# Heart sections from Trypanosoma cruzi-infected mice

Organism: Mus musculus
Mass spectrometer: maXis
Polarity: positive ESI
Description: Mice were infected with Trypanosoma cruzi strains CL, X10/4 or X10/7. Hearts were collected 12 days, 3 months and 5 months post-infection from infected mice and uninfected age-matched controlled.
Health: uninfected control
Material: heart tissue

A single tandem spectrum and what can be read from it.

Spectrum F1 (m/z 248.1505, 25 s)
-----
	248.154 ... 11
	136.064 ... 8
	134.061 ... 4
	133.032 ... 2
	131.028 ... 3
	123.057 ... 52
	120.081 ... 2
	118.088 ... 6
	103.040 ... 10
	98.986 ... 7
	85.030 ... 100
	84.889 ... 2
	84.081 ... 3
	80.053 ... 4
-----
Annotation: Ion formula C11H22NO5+; adduct and structure open. Likely class: Fatty Acyls. A better scan would help confirm this. Confidence 0.96.
